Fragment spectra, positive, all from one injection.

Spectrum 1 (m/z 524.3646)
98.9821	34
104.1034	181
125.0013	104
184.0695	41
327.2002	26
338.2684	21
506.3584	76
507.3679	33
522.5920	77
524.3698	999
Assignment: Ion formula C26H55NO7P+; adduct and structure open. tR 11.2 min.

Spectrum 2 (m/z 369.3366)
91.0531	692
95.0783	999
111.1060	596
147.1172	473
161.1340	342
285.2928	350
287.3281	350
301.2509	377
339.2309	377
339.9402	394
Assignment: Low-mass fragments fit 91.0531 C7H7+. tR 11.3 min.

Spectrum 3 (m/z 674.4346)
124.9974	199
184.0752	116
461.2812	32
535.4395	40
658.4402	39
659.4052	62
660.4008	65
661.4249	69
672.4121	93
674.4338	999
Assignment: Best ion formula, uncertain: C35H65NO9P+. A better scan would help confirm this. tR 11.3 min.

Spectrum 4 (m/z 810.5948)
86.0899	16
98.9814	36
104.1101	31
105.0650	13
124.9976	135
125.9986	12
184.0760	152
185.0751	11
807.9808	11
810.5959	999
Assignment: Ion formula C46H85NO8P+; adduct and structure open. A better scan would help confirm this. tR 11.4 min.

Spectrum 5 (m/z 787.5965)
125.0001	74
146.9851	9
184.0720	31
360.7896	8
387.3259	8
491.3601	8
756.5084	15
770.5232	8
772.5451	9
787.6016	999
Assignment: Best ion formula, uncertain: C44H85NO8P+. What was isolated is the M+1 isotope of that ion. tR 11.4 min.

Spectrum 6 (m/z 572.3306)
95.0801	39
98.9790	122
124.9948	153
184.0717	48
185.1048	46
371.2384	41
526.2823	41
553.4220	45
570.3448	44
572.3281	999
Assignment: Best ion formula, uncertain: C29H51NO8P+. A better scan would help confirm this. tR 11.4 min.

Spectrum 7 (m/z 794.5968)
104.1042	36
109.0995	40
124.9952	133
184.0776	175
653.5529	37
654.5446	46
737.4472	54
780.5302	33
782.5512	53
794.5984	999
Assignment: Best ion formula, uncertain: C46H85NO7P+. tR 11.5 min.

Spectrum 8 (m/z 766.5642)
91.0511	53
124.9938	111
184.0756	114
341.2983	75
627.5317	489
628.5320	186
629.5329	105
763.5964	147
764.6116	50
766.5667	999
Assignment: Best ion formula, uncertain: C44H81NO7P+. A better scan would help confirm this. tR 11.6 min.
Peak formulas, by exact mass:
- m/z 766.5667 C44H81NO7P+ (precursor)
- m/z 627.5317 C41H71O4+
- m/z 184.0756 C12H10NO+

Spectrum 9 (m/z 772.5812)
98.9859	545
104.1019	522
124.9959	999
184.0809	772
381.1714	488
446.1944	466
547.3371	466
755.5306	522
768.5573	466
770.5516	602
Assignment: Best ion formula, uncertain: C43H83NO8P+. A better scan would help confirm this. tR 11.6 min.

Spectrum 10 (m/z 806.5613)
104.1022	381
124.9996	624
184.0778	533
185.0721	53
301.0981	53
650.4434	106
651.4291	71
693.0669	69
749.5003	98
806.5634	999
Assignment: Ion formula C46H81NO8P+; adduct and structure open. tR 11.8 min.

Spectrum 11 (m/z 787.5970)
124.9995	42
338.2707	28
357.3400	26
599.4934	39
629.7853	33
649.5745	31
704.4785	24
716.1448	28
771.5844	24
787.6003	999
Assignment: Best ion formula, uncertain: C44H85NO8P+. What was isolated is the M+1 isotope of that ion. tR 12.0 min.

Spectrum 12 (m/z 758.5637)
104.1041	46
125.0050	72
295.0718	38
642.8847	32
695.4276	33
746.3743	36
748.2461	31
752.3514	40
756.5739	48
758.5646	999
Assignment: Ion formula C42H81NO8P+; adduct and structure open. A better scan would help confirm this. tR 12.0 min.

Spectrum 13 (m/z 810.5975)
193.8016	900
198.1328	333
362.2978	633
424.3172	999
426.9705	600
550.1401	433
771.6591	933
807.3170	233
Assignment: Best ion formula, uncertain: C46H85NO8P+. A better scan would help confirm this. tR 12.0 min.

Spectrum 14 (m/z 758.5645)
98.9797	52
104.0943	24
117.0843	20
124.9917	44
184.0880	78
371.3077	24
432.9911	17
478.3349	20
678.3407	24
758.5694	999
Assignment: Probably PC 34:2, C42H80NO8P, as [M+H]+. tR 12.4 min.

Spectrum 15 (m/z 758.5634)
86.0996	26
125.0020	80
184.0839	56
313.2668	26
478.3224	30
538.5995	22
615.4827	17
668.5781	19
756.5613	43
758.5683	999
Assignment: Ion C42H81NO8P+, likely [M+H]+ of C42H80NO8P; structure open. tR 12.5 min.

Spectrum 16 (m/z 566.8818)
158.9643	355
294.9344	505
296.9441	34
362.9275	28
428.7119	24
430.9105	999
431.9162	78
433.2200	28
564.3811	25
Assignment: Reads as inorganic or metal-containing ion. tR 12.8 min.

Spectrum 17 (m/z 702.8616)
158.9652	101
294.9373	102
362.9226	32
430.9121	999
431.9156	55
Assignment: Probably not a sample metabolite as such: salt cluster ion, C10H10O20Na11+. tR 12.8 min.

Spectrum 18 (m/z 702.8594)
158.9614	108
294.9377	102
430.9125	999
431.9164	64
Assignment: Probably not a sample metabolite as such: salt cluster ion, C10H10O20Na11+. tR 12.9 min.

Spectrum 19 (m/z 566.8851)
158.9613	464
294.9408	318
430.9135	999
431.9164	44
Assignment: Reads as inorganic or metal-containing ion. tR 12.9 min.

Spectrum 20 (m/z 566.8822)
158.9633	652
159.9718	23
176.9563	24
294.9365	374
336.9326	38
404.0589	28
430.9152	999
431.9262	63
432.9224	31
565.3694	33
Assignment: Reads as inorganic or metal-containing ion. tR 13.0 min.

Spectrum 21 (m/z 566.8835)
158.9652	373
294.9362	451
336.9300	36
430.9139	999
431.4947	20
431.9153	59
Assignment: Reads as inorganic or metal-containing ion. tR 13.0 min.

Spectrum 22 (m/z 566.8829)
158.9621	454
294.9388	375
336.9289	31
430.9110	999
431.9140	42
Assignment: Reads as inorganic or metal-containing ion. tR 13.1 min.

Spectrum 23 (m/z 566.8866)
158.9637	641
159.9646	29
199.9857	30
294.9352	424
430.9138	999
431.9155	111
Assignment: Reads as inorganic or metal-containing ion. tR 13.1 min.

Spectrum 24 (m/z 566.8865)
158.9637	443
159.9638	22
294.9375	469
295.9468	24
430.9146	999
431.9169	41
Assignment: Reads as inorganic or metal-containing ion. tR 13.2 min.

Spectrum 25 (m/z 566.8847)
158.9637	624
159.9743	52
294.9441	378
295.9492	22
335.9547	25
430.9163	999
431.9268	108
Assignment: Reads as inorganic or metal-containing ion. tR 13.3 min.

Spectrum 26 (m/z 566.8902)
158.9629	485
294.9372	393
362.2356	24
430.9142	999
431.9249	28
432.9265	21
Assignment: Reads as inorganic or metal-containing ion. tR 13.8 min.

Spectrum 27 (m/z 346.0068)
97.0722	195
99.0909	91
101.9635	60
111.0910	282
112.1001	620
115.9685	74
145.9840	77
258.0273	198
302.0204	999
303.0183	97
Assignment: Low-mass fragments fit 111.0910 C6H11N2+, 99.0909 C5H11N2+. tR 15.3 min.

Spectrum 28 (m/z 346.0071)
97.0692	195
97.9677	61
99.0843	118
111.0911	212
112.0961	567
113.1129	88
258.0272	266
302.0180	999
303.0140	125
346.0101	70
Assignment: Neutral losses: CO2 to 302.0180. Low-mass fragments fit 111.0911 C6H11N2+. tR 15.4 min.

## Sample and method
Sample origin: Homo sapiens
Instrument: micrOTOF-Q II
Project: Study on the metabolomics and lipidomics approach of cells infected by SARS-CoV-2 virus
Tags: mass spectrometry, metabolomics, lipidomics, SARS-CoV-2
Accession: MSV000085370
